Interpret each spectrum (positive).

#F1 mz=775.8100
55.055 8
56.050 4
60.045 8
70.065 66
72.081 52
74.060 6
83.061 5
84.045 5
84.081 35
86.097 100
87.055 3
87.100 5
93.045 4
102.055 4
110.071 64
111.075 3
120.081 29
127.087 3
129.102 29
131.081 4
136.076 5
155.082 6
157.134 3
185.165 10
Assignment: Low-mass fragments fit 155.082 C7H11N2O2+, 136.076 C8H10NO+, 129.102 C6H13N2O+, 120.081 C8H10N+, 110.071 C5H8N3+, 86.097 C5H12N+, 84.081 C5H10N+, 83.061 C4H7N2+, 74.060 C3H8NO+, 72.081 C4H10N+, 70.065 C4H8N+, 60.045 C2H6NO+, 55.055 C4H7+. Formula: undetermined. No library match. tR 4.4 min.

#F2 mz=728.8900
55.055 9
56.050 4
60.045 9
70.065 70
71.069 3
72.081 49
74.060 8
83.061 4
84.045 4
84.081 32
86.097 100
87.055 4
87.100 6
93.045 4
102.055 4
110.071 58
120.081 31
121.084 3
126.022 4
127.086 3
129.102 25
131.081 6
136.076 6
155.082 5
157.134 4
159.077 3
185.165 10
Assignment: Low-mass fragments fit 155.082 C7H11N2O2+, 136.076 C8H10NO+, 131.081 C5H11N2O2+, 129.102 C6H13N2O+, 120.081 C8H10N+, 110.071 C5H8N3+, 86.097 C5H12N+, 84.081 C5H10N+, 74.060 C3H8NO+, 72.081 C4H10N+, 70.065 C4H8N+, 60.045 C2H6NO+, 55.055 C4H7+. Formula: undetermined. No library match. tR 4.4 min.

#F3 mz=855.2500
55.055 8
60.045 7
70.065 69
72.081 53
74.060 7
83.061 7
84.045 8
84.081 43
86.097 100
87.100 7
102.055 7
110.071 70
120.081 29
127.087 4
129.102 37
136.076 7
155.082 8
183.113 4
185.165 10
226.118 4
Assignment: Low-mass fragments fit 155.082 C7H11N2O2+, 136.076 C8H10NO+, 129.102 C6H13N2O+, 120.081 C8H10N+, 110.071 C5H8N3+, 102.055 C4H8NO2+, 86.097 C5H12N+, 84.081 C5H10N+, 84.045 C4H6NO+, 83.061 C4H7N2+, 74.060 C3H8NO+, 72.081 C4H10N+, 70.065 C4H8N+, 60.045 C2H6NO+, 55.055 C4H7+. Formula: undetermined. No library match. tR 4.4 min.

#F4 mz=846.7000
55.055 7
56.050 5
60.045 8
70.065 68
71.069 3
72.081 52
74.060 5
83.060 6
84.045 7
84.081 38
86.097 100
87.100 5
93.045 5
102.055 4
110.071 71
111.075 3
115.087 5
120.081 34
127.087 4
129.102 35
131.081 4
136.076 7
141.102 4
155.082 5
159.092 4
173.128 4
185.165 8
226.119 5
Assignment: Low-mass fragments fit 155.082 C7H11N2O2+, 136.076 C8H10NO+, 129.102 C6H13N2O+, 120.081 C8H10N+, 115.087 C5H11N2O+, 110.071 C5H8N3+, 86.097 C5H12N+, 84.081 C5H10N+, 84.045 C4H6NO+, 83.060 C4H7N2+, 74.060 C3H8NO+, 72.081 C4H10N+, 70.065 C4H8N+, 60.045 C2H6NO+, 55.055 C4H7+. Formula: undetermined. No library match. tR 4.4 min.

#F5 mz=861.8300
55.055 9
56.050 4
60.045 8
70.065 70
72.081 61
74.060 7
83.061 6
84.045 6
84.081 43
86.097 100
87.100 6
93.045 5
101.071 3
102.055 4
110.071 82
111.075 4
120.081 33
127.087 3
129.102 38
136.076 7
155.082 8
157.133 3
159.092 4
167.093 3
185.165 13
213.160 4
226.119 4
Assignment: Low-mass fragments fit 155.082 C7H11N2O2+, 136.076 C8H10NO+, 129.102 C6H13N2O+, 120.081 C8H10N+, 110.071 C5H8N3+, 93.045 C5H5N2+, 86.097 C5H12N+, 84.081 C5H10N+, 84.045 C4H6NO+, 83.061 C4H7N2+, 74.060 C3H8NO+, 72.081 C4H10N+, 70.065 C4H8N+, 60.045 C2H6NO+, 55.055 C4H7+. Formula: undetermined. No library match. tR 4.4 min.

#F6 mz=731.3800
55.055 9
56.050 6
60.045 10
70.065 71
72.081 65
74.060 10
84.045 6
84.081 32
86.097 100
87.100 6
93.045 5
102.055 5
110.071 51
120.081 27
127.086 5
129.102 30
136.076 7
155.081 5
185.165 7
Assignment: Low-mass fragments fit 136.076 C8H10NO+, 129.102 C6H13N2O+, 120.081 C8H10N+, 110.071 C5H8N3+, 102.055 C4H8NO2+, 86.097 C5H12N+, 84.081 C5H10N+, 84.045 C4H6NO+, 74.060 C3H8NO+, 72.081 C4H10N+, 70.065 C4H8N+, 60.045 C2H6NO+, 56.050 C3H6N+, 55.055 C4H7+. Formula: undetermined. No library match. tR 4.4 min.

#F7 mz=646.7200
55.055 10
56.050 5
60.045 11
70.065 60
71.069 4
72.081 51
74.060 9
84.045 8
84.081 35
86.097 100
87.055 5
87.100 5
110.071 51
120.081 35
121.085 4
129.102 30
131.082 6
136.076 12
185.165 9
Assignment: Low-mass fragments fit 136.076 C8H10NO+, 131.082 C5H11N2O2+, 129.102 C6H13N2O+, 120.081 C8H10N+, 110.071 C5H8N3+, 86.097 C5H12N+, 84.081 C5H10N+, 84.045 C4H6NO+, 74.060 C3H8NO+, 72.081 C4H10N+, 70.065 C4H8N+, 60.045 C2H6NO+, 55.055 C4H7+. Formula candidates: C45H92N+, score 0.21. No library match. tR 4.4 min.

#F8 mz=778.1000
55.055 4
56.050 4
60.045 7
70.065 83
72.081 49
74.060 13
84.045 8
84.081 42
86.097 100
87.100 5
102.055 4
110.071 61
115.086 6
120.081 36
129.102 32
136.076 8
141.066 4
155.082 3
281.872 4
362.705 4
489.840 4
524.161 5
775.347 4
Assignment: Low-mass fragments fit 120.081 C8H10N+, 115.086 C5H11N2O+, 110.071 C5H8N3+, 86.097 C5H12N+, 84.081 C5H10N+, 84.045 C4H6NO+, 74.060 C3H8NO+, 72.081 C4H10N+, 70.065 C4H8N+, 60.045 C2H6NO+. Formula: undetermined. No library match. tR 4.4 min.

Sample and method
Source: Mus musculus
Acquired on: Q Exactive
Preparation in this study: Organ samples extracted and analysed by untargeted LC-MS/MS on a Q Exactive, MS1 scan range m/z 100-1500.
Sample metadata: material: blood; sex: female
Dataset: ABX 3D Mouse Plates 22-28
